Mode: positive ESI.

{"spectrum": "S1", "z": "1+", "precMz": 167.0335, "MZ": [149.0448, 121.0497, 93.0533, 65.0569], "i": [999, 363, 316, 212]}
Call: Likely siloxane background ion. Estimated probability 0.95.

{"spectrum": "S2", "z": "1+", "precMz": 536.3355, "MZ": [518.3228, 104.1074, 184.0726, 519.3246, 500.3111, 86.0968], "i": [999, 781, 656, 123, 107, 44], "ion": ["C26H49NO7P+ (loss of H2O)", "C5H14NO+", "C5H15NO4P+", "", "C26H47NO6P+ (loss of 2 H2O)", "C5H12N+"]}
Call: C26H51NO8P+; most likely C26H50NO8P as [M+H]+. No structure assigned. Estimated probability 0.81.

{"spectrum": "S3", "z": "1+", "precMz": 332.2791, "MZ": [135.1163, 121.1012, 95.0854, 83.0861, 107.0857, 69.0701, 191.1778, 57.0703, 109.1014, 153.1271], "i": [999, 302, 302, 243, 211, 192, 189, 173, 138, 138], "ion": ["C10H15+", "C9H13+", "C7H11+", "C6H11+", "C8H11+", "C5H9+", "", "C4H9+", "C8H13+", "C10H17O+"]}
Call: C18H38NO4+; most likely C18H34O4 as [M+NH4]+. No structure assigned. Estimated probability 0.86.
Ranked candidates for C18H34O4 [M+NH4]+: 0.29 CC(C)CC(C)(C#CC(C)(CC(C)C)OCCO)OCCO; 0.71 not listed

{"spectrum": "S4", "z": "1+", "precMz": 599.2510, "MZ": [599.2483, 581.2382, 297.1223, 313.1158, 582.2403, 285.1275, 470.2279, 104.1071, 299.1349, 267.1067], "i": [999, 398, 114, 94, 91, 21, 19, 18, 16, 15], "ion": ["C33H35N4O7+ (precursor)", "C33H33N4O6+ (loss of H2O)", "C17H17N2O3+", "", "", "C21H17O+", "", "C5H14NO+", "C12H19N4O5+", ""]}
Call: C33H35N4O7+; most likely C33H34N4O7 as [M+H]+. No structure assigned. Class: Tetrapyrroles and derivatives. Estimated probability 0.88.

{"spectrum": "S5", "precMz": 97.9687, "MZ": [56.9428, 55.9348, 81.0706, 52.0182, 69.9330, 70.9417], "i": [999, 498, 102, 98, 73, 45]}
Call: Likely inorganic or metal-containing ion. Estimated probability 0.80.

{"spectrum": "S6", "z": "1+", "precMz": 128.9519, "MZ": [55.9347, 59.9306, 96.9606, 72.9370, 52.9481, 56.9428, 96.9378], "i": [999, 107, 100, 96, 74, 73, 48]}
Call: Likely inorganic or metal-containing ion. Estimated probability 0.80.

{"spectrum": "S7", "z": "1+", "precMz": 118.1227, "MZ": [59.0732, 58.0656, 44.0502, 72.0810, 45.0341, 100.1121, 74.0965, 118.1223, 72.9367, 42.0352], "i": [999, 975, 941, 799, 403, 376, 265, 191, 85, 46], "ion": ["", "C3H8N+ (loss of C3H8O)", "C2H6N+ (loss of C4H10O)", "C4H10N+ (loss of C2H6O)", "C2H5O+ (loss of C4H11N)", "C6H14N+ (loss of H2O)", "C4H12N+ (loss of C2H4O)", "C6H16NO+ (precursor)", "", ""]}
Call: Likely N,N-Diethylethanolamine, CCN(CC)CCO (C6H15NO, [M+H]+). Class: Organonitrogen compounds. Estimated probability 0.80.
Ranked candidates for C6H15NO [M+H]+: 0.80 N,N-Diethylethanolamine, CCN(CC)CCO; 0.20 not listed

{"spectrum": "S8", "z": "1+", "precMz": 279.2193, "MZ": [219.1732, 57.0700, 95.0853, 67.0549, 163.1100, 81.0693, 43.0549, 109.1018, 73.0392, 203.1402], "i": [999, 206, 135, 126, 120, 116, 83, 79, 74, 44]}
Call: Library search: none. No formula scored well. Low-mass fragments fit 73.0392 C2H5N2O+, 67.0549 C5H7+, 57.0700 C4H9+, 43.0549 C3H7+.

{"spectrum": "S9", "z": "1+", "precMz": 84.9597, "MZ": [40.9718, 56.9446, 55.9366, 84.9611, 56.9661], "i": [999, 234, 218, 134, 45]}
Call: Likely inorganic or metal-containing ion. Estimated probability 0.80.

{"spectrum": "S10", "z": "1+", "precMz": 74.0967, "MZ": [46.0653, 44.0502, 74.0965, 57.9347, 42.0333, 56.9353, 45.0567], "i": [999, 266, 158, 156, 94, 64, 42], "ion": ["C2H8N+ (loss of C2H4)", "C2H6N+ (loss of C2H6)", "C4H12N+ (precursor)", "", "", "", ""]}
Call: Composition C4H12N+; not identified further. This scan alone may not settle the call. Estimated probability 0.98.

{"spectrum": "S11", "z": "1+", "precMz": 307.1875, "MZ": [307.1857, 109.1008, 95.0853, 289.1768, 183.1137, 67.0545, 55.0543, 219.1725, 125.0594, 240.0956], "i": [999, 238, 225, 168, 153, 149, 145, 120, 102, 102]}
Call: Ion formula probably C16H28NaO4+.

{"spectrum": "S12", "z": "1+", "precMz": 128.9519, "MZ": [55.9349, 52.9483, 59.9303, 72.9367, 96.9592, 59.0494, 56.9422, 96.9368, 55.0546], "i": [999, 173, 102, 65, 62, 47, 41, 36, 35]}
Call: Likely inorganic or metal-containing ion. Estimated probability 0.80.

{"spectrum": "S13", "z": "1+", "precMz": 376.3054, "MZ": [135.1163, 95.0854, 151.0949, 45.0341, 89.0597, 121.1004, 83.0857, 153.1262, 191.1783, 109.1009], "i": [999, 407, 351, 319, 300, 275, 260, 239, 232, 231], "ion": ["C10H15+", "C7H11+", "C6H15O4+", "C2H5O+", "", "C9H13+", "C6H11+", "C10H17O+", "C14H23+", "C8H13+"]}
Call: C20H42NO5+; most likely C20H38O5 as [M+NH4]+. No structure assigned. Estimated probability 0.87.

{"spectrum": "S14", "z": "1+", "precMz": 121.0509, "MZ": [121.0508, 94.0403, 67.0294, 77.0387, 65.0393, 79.0529, 43.0299, 52.0188, 103.0561], "i": [999, 628, 258, 145, 49, 31, 24, 23, 20], "ion": ["C5H5N4+ (precursor)", "C4H4N3+ (loss of HCN)", "C3H3N2+ (loss of C2H2N2)", "", "", "", "", "", ""]}
Call: Likely Purine, c1ncc2nc[nH]c2n1 (C5H4N4, [M+H]+). Estimated probability 0.84.
Ranked candidates for C5H4N4 [M+H]+: 0.84 Purine, c1ncc2nc[nH]c2n1; 0.16 not listed

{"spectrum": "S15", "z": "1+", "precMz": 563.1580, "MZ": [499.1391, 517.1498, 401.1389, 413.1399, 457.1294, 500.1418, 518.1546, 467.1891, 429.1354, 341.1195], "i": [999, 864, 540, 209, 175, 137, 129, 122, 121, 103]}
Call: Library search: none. Ranked ion formulas (unconfirmed): C22H31N2O13S+ 0.12. Mass differences fit CH2O2 to 517.1498, CH2O2 + H2O to 499.1391.

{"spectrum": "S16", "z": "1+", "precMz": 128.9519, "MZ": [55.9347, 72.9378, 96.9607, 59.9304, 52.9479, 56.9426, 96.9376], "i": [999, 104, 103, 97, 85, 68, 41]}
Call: Likely inorganic or metal-containing ion. Estimated probability 0.80.

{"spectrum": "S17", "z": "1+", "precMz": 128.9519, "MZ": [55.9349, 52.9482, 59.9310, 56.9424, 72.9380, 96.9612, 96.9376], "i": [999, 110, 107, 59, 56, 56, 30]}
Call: Likely inorganic or metal-containing ion. Estimated probability 0.80.

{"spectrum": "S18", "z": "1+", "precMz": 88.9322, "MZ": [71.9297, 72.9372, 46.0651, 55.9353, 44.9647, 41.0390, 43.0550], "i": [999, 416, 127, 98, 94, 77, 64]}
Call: Likely inorganic or metal-containing ion. Estimated probability 0.80.

{"spectrum": "S19", "z": "1+", "precMz": 301.2155, "MZ": [301.2148, 157.0990, 143.0844, 105.0702, 117.0689, 129.0683, 145.0992, 55.0543, 131.0844, 67.0548], "i": [999, 871, 832, 604, 520, 502, 494, 440, 412, 390], "ion": ["C20H29O2+ (precursor)", "", "C11H11+", "C8H9+", "C9H9+", "C10H9+", "", "C4H7+", "C10H11+", "C5H7+"]}
Call: Composition C20H29O2+; not identified further. Estimated probability 0.99.

{"spectrum": "S20", "precMz": 514.3376, "MZ": [285.2556, 141.0178, 159.0287, 286.2599, 303.2667, 203.1783, 95.0852, 175.1456, 109.1005, 165.1631], "i": [999, 197, 128, 117, 84, 78, 75, 66, 63, 60], "ion": ["C21H33+", "C6H5O4+", "C6H7O5+", "", "C21H35O+", "C15H23+", "C7H11+", "", "C8H13+", "C12H21+"]}
Call: [M+NH4]+ of C27H44O8; a weak lead is Pregnanediol glucuronide, CC(O)C1CCC2C3CCC4CC(OC5OC(C(=O)O)C(O)C(O)C5O)CCC4(C)C3CCC12C or something close to it. Class: Steroids and steroid derivatives. Estimated probability 0.56.
Ranked candidates for C27H44O8 [M+NH4]+: 0.56 Pregnanediol glucuronide, CC(O)C1CCC2C3CCC4CC(OC5OC(C(=O)O)C(O)C(O)C5O)CCC4(C)C3CCC12C; 0.04 CC(O)C1CCC2C3CCC4CC(OC5C(O)OC(C(=O)O)C(O)C5O)CCC4(C)C3CCC12C; 0.03 CC1CC2CC(OC3OC(C(=O)O)C(O)C(O)C3O)CCC2(C)C2CCC3(C)C(CCC3(C)O)C12; 0.03 CC(OC1OC(C(=O)O)C(O)C(O)C1O)C1CCC2C3CCC4CC(O)CCC4(C)C3CCC12C (in silico); 0.34 not listed

{"spectrum": "S21", "z": "1+", "precMz": 279.2060, "MZ": [219.1734, 163.1114, 57.0704, 95.0854, 93.0696, 81.0702, 149.0223, 55.0545, 67.0545, 121.1001], "i": [999, 157, 132, 72, 70, 63, 61, 59, 58, 52], "ion": ["C15H23O+ (loss of CH4N2O)", "C11H15O+", "C4H9+", "C7H11+", "C7H9+", "C6H9+", "", "C4H7+", "C5H7+", "C9H13+"]}
Call: C16H27N2O2+; most likely C16H26N2O2 as [M+H]+. No structure assigned. Class: Benzene and substituted derivatives. Estimated probability 0.73.
Ranked candidates for C16H26N2O2 [M+H]+: 0.14 CN(Cc1cc(C(C)(C)C)c(O)c(C(C)(C)C)c1)N=O (in silico); 0.11 (3,5-ditert-butyl-4-hydroxyphenyl)methylurea, CC(C)(C)c1cc(CNC(N)=O)cc(C(C)(C)C)c1O; 0.75 not listed

{"spectrum": "S22", "z": "1+", "precMz": 335.2194, "MZ": [335.2168, 43.0185, 81.0691, 228.2005, 299.2370, 109.1007, 247.1506, 107.0853, 191.1405, 317.2058], "i": [999, 230, 195, 132, 125, 125, 110, 110, 108, 103], "ion": ["C18H32NaO4+ (precursor)", "C2H3O+", "C6H9+", "", "", "C8H13+", "", "C8H11+", "C11H20NaO+", "C18H30NaO3+ (loss of H2O)"]}
Call: Ion formula probably C18H32NaO4+. The call may need more than this one scan. Estimated probability 0.62.

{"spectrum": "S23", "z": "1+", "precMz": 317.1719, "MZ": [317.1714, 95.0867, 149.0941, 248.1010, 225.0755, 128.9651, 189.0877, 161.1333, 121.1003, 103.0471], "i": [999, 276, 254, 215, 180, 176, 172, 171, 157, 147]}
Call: Ion formula probably C17H26NaO4+.

{"spectrum": "S24", "z": "1+", "precMz": 74.0967, "MZ": [44.0499, 46.0658, 74.0971, 42.0343, 57.0699, 49.9889, 56.9347, 54.4127], "i": [999, 983, 475, 161, 128, 102, 91, 45], "ion": ["C2H6N+ (loss of C2H6)", "C2H8N+ (loss of C2H4)", "C4H12N+ (precursor)", "", "C4H9+ (loss of NH3)", "", "", ""]}
Call: Ion formula probably C4H12N+. Estimated probability 0.50.

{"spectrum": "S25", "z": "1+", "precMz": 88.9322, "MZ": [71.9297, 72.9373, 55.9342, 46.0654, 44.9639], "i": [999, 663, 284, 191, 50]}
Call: Likely inorganic or metal-containing ion. Estimated probability 0.80.

{"spectrum": "S26", "z": "1+", "precMz": 74.0967, "MZ": [46.0657, 44.0499, 74.0969, 42.0348, 51.9402, 46.0283, 56.9349], "i": [999, 436, 221, 141, 64, 60, 33], "ion": ["C2H8N+ (loss of C2H4)", "C2H6N+ (loss of C2H6)", "C4H12N+ (precursor)", "", "", "", ""]}
Call: Composition C4H12N+; not identified further. Class: Organonitrogen compounds. Estimated probability 1.00.

{"spectrum": "S27", "z": "1+", "precMz": 510.3192, "MZ": [104.1067, 510.3183, 184.0719, 492.3060, 86.0963, 105.1090, 253.1932, 100.1130, 299.1972, 392.2213], "i": [999, 761, 740, 112, 73, 55, 50, 49, 41, 31], "ion": ["C5H14NO+", "C24H49NO8P+ (precursor)", "C5H15NO4P+", "C24H47NO7P+ (loss of H2O)", "C5H12N+", "", "", "C6H14N+", "C13H32O5P+", ""]}
Call: Tentatively the lipid LPC 16:1;O (C24H48NO8P, [M+H]+). Estimated probability 0.91.

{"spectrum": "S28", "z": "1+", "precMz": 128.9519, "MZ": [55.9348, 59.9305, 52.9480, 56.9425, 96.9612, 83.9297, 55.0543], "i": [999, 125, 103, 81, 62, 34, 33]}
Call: Likely inorganic or metal-containing ion. Estimated probability 0.80.

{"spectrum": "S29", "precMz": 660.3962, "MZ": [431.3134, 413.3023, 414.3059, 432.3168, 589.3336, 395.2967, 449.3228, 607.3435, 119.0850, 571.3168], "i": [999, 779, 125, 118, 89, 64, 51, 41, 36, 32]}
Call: C33H58NO12+; most likely C33H54O12 as [M+NH4]+. No structure assigned.

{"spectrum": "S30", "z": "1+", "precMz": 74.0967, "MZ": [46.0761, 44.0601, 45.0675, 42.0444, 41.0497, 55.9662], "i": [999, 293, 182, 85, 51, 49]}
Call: Ion formula probably C4H12N+. Some main peaks are unassigned, so the spectrum may be mixed.

{"spectrum": "S31", "z": "1+", "precMz": 615.2451, "MZ": [615.2417, 597.2314, 241.0974, 412.1585, 299.1394, 300.1447, 285.1215, 174.0760, 329.1122, 369.1406], "i": [999, 34, 20, 18, 18, 17, 17, 16, 15, 14], "ion": ["C33H35N4O8+ (precursor)", "C33H33N4O7+ (loss of H2O)", "C14H13N2O2+", "C17H24N4O8+•", "C17H19N2O3+", "C14H22NO6+", "C16H17N2O3+", "C7H12NO4+", "C17H17N2O5+", "C15H21N4O7+"]}
Call: Ion formula probably C33H35N4O8+. Estimated probability 0.53.
Ranked candidates for C33H34N4O8 [M+H]+: 0.21 COc1cc(-c2ccc(N3CCCN(c4ccc(-c5cc(OC)c(C(=O)O)c(OC)c5)cn4)CC3)nc2)cc(OC)c1C(=O)O; 0.79 not listed

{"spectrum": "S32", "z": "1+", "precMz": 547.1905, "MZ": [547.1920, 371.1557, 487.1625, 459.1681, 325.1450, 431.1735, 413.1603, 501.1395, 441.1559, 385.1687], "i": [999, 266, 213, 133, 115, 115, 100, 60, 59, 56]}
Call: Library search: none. No formula scored well. Mass differences fit C6H8O6 to 371.1557.

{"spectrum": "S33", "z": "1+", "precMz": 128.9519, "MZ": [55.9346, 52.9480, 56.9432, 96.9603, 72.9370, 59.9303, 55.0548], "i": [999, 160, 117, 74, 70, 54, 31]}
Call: Likely inorganic or metal-containing ion. Estimated probability 0.80.

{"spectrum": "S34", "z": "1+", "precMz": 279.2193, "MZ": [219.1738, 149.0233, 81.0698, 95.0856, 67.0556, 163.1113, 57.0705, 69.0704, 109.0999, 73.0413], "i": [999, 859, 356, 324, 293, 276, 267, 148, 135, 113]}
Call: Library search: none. No formula scored well. Low-mass fragments fit 69.0704 C5H9+, 57.0705 C4H9+.

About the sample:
Source: Homo sapiens
Instrument: 6545 Q-TOF LC/MS
Study: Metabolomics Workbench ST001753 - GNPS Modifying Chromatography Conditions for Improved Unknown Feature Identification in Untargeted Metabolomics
